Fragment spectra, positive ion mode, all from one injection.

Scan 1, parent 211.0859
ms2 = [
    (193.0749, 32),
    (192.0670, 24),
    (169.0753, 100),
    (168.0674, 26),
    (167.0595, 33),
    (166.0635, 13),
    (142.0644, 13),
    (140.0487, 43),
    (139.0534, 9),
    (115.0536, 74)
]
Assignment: [M+H]+ of C13H10N2O; a weak lead is 1-acetyl beta carboline, CC(=O)c1nccc2c1[nH]c1ccccc12 or something close to it. Retention time: 766 s.
Chance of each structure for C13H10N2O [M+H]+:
- 1-acetyl beta carboline, CC(=O)c1nccc2c1[nH]c1ccccc12, p=0.32
- 1-(1H-perimidin-2-yl)ethanone, CC(=O)C1=Nc2cccc3cccc(c23)N1, p=0.06
- 1-(9H-pyrido[3,4-b]indol-4-yl)ethanone, CC(=O)c1cncc2[nH]c3ccccc3c12, p=0.03
- not listed, p=0.59
Fragment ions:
- 193.0749 C13H9N2+ (H2O lost)
- 192.0670 C13H8N2+•
- 169.0753 C11H9N2+ (C2H2O lost)
- 168.0674 C11H8N2+•
- 167.0595 C11H7N2+ (C2H4O lost)
- 166.0635 C12H8N+ (CH3NO lost)
- 142.0644 C10H8N+ (C3H3NO lost)
- 140.0487 C10H6N+ (C3H5NO lost)
- 139.0534 C11H7+ (C2H4N2O lost)
- 115.0536 C9H7+ (C4H4N2O lost)

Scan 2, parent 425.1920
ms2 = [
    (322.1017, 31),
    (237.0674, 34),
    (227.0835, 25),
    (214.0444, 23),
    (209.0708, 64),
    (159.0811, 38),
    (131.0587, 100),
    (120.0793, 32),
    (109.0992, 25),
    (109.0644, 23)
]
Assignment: No formula scored well. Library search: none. Retention time: 768 s.

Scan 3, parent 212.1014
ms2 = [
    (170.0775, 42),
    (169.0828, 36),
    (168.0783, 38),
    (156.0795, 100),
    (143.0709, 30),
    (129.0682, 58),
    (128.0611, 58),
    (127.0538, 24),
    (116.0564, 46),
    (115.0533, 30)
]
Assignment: No formula scored well. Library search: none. Retention time: 777 s.

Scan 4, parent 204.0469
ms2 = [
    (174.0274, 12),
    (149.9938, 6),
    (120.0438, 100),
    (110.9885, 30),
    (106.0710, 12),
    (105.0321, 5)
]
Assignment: Best ion formula, uncertain: C11H10NOS+. Retention time: 802 s.
Fragment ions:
- 120.0438 C7H6NO+ (C4H4S lost)
- 110.9885 C5H3OS+ (C6H7N lost)
- 105.0321 C7H5O+ (C4H5NS lost)

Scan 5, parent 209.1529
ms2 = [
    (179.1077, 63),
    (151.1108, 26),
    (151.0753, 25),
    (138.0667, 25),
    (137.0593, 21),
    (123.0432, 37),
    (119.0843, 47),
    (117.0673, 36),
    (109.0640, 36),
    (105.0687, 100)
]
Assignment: C13H21O2+; most likely C13H20O2 as [M+H]+. No structure assigned. Retention time: 810 s.
Fragment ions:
- 151.1108 C10H15O+ (C3H6O lost)
- 151.0753 C9H11O2+ (C4H10 lost)
- 138.0667 C8H10O2+•
- 137.0593 C8H9O2+ (C5H12 lost)
- 123.0432 C7H7O2+ (C6H14 lost)
- 119.0843 C9H11+ (C4H10O2 lost)
- 109.0640 C7H9O+ (C6H12O lost)
- 105.0687 C8H9+ (C5H12O2 lost)

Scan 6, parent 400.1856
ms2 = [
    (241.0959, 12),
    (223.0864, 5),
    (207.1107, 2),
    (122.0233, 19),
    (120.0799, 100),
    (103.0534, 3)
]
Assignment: Candidate ion formulas, none certain: C21H26N3O5+ 0.63. Top candidate: [M+H]+ of C21H25N3O5. Assuming C21H26N3O5+: fragment formulas: 241.0959 C14H13N2O2+, 223.0864 C14H11N2O+, 122.0233 C6H4NO2+, 120.0799 C8H10N+. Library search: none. Retention time: 820 s.

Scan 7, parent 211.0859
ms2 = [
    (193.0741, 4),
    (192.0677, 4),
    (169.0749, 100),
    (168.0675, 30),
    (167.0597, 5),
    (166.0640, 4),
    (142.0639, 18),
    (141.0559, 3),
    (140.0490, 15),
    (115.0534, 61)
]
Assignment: [M+H]+ of C13H10N2O; a weak lead is 1-acetyl beta carboline, CC(=O)c1nccc2c1[nH]c1ccccc12 or something close to it. A better scan would help confirm this. Retention time: 830 s.
Chance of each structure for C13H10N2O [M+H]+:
- 1-acetyl beta carboline, CC(=O)c1nccc2c1[nH]c1ccccc12, p=0.43
- 1-(1H-perimidin-2-yl)ethanone, CC(=O)C1=Nc2cccc3cccc(c23)N1, p=0.05
- 1-(9H-pyrido[3,4-b]indol-4-yl)ethanone, CC(=O)c1cncc2[nH]c3ccccc3c12, p=0.03
- not listed, p=0.49
Fragment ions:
- 193.0741 C13H9N2+ (H2O lost)
- 169.0749 C11H9N2+ (C2H2O lost)
- 168.0675 C11H8N2+•
- 167.0597 C11H7N2+ (C2H4O lost)
- 142.0639 C10H8N+ (C3H3NO lost)
- 140.0490 C10H6N+ (C3H5NO lost)
- 115.0534 C9H7+ (C4H4N2O lost)

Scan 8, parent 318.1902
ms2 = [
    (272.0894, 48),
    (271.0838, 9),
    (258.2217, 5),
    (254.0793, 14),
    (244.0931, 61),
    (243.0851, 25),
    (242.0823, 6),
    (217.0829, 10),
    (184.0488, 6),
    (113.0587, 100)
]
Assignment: C15H28NO6+; most likely C15H24O6 as [M+NH4]+. No structure assigned. Retention time: 853 s.
Chance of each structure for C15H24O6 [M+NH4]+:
- 2-[2-(2-prop-2-enoyloxypropoxy)propoxy]propyl prop-2-enoate, C=CC(=O)OCC(C)OCC(C)OCC(C)OC(=O)C=C, p=0.06
- C=C(C)C(=O)OCCOCCCOCCOC(=O)C(=C)C, p=0.04
- not listed, p=0.90
Fragment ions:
- 244.0931 C11H16O6+•
- 113.0587 C6H9O2+

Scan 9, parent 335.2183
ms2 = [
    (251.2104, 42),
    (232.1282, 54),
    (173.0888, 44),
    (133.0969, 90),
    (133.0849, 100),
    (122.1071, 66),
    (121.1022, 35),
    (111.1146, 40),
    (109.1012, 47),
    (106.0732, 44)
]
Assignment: Fragments with one fitting formula: 109.1012 C8H13+. No formula scored well. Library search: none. Retention time: 912 s.

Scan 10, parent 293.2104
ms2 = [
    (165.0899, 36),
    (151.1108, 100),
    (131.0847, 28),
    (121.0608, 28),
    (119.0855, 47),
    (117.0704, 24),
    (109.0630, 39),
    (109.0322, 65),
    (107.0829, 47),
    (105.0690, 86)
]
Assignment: Best ion formula, uncertain: C18H29O3+. Some main peaks are unassigned, so the spectrum may be mixed. Retention time: 949 s.

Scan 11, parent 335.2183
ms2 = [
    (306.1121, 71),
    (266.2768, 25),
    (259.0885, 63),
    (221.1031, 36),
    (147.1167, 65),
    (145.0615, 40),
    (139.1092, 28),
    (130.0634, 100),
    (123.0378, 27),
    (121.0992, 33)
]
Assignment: No formula scored well. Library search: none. Retention time: 954 s.

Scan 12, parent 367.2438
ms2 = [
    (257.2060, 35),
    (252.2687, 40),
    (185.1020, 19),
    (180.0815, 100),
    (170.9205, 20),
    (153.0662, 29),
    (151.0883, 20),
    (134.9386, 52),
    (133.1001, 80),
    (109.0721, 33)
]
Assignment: Fragments with one fitting formula: 133.1001 C10H13+. No formula scored well. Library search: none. Retention time: 991 s.

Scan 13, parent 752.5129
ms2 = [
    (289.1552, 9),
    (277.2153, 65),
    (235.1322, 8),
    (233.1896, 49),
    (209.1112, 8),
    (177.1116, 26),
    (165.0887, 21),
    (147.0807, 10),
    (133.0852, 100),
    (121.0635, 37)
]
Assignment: [M+NH4]+ of C38H70O13; a weak lead is CC(C)(C)CC(C)(C)c1ccc(OCCOCCOCCOCCOCCOCCOCCOCCOCCOCCOCCOCCO)cc1 or something close to it. Retention time: 992 s.
Chance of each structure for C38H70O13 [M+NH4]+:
- CC(C)(C)CC(C)(C)c1ccc(OCCOCCOCCOCCOCCOCCOCCOCCOCCOCCOCCOCCO)cc1, p=0.42
- CCCCCCCCc1ccc(OCCOCCOCCOCCOCCOCCOCCOCCOCCOCCOCCOCCO)cc1, p=0.17
- not listed, p=0.41
Fragment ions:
- 289.1552 C21H21O+
- 277.2153 C18H29O2+
- 235.1322 C14H19O3+
- 233.1896 C16H25O+
- 177.1116 C8H17O4+
- 147.0807 C10H11O+
- 133.0852 C6H13O3+
- 121.0635 C8H9O+

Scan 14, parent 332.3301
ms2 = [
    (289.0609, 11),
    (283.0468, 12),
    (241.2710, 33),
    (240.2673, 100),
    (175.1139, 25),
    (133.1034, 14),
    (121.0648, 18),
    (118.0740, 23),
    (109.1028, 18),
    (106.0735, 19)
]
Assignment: [M]+ of C23H42N; a weak lead is Benzyl-dimethyl-tetradecylammonium, CCCCCCCCCCCCCC[N+](C)(C)Cc1ccccc1 or something close to it. Some main peaks are unassigned, so the spectrum may be mixed. Retention time: 995 s.

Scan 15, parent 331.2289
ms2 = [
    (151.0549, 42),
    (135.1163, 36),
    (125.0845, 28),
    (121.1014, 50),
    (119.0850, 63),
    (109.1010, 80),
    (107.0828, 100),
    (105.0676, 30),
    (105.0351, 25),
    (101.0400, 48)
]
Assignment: Fragments with one fitting formula: 121.1014 C9H13+, 119.0850 C9H11+, 109.1010 C8H13+. No formula scored well. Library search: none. Retention time: 997 s.

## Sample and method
Source given for the study: Environmental
Acquired on: Agilent 6545 LC/Q-TOF
Study design: Ex vivo communities derived from human microbiome samples were incubated with a range of drugs to study microbial drug metabolism. Runs cover drug incubations in several donor communities and in GAM medium with each drug.
Medium: GAM medium
Treatment: CortisoneAcetate
Project: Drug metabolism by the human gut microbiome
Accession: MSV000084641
